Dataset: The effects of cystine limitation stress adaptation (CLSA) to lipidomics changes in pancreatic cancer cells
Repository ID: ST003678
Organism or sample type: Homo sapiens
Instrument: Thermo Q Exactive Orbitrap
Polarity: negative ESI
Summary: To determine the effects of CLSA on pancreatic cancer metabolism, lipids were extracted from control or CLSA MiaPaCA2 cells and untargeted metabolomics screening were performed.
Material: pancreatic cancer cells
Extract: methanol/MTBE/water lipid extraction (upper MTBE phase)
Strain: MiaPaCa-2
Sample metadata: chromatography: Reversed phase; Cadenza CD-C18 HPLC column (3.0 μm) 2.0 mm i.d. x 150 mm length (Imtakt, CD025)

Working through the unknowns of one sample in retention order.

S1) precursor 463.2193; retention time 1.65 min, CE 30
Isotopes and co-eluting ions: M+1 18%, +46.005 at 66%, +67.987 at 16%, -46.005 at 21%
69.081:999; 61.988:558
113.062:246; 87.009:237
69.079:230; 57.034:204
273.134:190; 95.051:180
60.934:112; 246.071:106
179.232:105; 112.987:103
Small ions: 87.009 C3H3O3-, 57.034 C3H5O-.

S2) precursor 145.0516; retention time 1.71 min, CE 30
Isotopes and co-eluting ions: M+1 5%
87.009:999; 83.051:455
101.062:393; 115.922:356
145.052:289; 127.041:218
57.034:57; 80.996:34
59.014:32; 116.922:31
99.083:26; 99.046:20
Ion formula probably C6H9O4-. (p = 0.90).
Assigned peaks: 57.034 C3H5O- (C3H4O3 lost); 83.051 C5H7O- (CH2O3 lost); 87.009 C3H3O3- (C3H6O lost); 101.062 C5H9O2- (CO2 lost); 127.041 C6H7O3- (H2O lost); 145.052 C6H9O4- (precursor)

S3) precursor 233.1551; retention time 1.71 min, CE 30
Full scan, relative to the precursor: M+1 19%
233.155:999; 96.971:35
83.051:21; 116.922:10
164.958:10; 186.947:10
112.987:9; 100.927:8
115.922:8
Ion formula probably C15H21O2-. This scan alone may not settle the call.

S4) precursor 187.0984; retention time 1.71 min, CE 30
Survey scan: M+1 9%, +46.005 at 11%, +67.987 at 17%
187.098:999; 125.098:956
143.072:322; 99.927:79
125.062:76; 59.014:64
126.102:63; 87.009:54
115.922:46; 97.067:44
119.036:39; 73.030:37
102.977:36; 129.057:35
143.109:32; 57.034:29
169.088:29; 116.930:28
Likely formula C9H16O4 ([M-H]-, ion C9H15O4-). (p = 0.89).
Assigned peaks: 59.014 C2H3O2- (C7H12O2 lost); 87.009 C3H3O3- (C6H12O lost); 97.067 C6H9O- (C3H6O3 lost); 119.036 C4H7O4- (C5H8 lost); 125.062 C7H9O2- (C2H6O2 lost); 125.098 C8H13O- (CH2O3 lost); 143.072 C7H11O3- (C2H4O lost); 187.098 C9H15O4- (precursor)
Chance of each structure for C9H16O4 [M-H]-: 17% Azelaic acid, O=C(O)CCCCCCCC(=O)O; 4% Aspinonene, CC(O)C=CC(O)(CO)C1OC1C; 79% other

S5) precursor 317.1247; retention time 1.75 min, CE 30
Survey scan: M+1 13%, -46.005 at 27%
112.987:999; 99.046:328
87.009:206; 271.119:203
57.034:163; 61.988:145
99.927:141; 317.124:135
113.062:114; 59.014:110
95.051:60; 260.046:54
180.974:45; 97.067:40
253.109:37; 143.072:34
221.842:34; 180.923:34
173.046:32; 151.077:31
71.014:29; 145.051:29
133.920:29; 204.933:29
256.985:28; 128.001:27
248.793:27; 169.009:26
Ion formula probably C14H21O8-. This spectrum alone may not be enough to confirm it.

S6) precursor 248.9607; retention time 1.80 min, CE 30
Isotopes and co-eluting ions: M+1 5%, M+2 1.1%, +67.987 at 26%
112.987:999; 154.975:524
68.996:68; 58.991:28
Likely inorganic or metal-containing ion. (p = 0.80)

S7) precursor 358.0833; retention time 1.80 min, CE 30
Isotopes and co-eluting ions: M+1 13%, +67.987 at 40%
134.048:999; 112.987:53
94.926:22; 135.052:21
Ranked ion formulas (unconfirmed): C15H15F3N3O2S- (score 0.74, explains 82%); C20H12N3O4- (score 0.24, explains 60%). Top candidate: [M-H]- of C15H16F3N3O2S.

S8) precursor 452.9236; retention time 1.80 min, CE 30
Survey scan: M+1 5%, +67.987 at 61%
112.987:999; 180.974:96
Reads as salt cluster ion (C7H7O14Na6-). (p = 0.96)

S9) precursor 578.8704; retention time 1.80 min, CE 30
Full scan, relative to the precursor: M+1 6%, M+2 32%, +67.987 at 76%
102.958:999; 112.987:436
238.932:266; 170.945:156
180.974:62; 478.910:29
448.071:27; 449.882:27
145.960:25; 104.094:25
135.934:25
Likely inorganic or metal-containing ion. (p = 0.80)

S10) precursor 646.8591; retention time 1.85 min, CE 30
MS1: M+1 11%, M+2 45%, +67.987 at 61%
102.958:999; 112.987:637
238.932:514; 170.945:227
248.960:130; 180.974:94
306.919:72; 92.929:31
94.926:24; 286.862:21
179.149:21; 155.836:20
Likely inorganic or metal-containing ion. (p = 0.80)

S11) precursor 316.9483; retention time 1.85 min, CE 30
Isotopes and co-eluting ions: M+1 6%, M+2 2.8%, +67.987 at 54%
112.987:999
Reads as salt cluster ion (C5HO6F6Na2-). (p = 0.95)

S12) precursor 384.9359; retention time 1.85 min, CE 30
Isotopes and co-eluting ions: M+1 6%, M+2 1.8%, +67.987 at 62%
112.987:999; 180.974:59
Reads as salt cluster ion (C6O6F9Na2-). (p = 0.96)

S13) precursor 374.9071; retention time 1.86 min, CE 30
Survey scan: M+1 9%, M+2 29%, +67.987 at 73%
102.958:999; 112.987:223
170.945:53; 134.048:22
Reads as salt cluster ion (C5H5O10ClNa5-). (p = 0.97)

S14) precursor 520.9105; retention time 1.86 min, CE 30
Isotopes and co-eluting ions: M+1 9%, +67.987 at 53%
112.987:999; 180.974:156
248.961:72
Likely inorganic or metal-containing ion. (p = 0.80)

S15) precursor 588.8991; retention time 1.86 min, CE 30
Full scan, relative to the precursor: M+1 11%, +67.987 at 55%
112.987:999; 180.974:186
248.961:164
Likely inorganic or metal-containing ion. (p = 0.80)
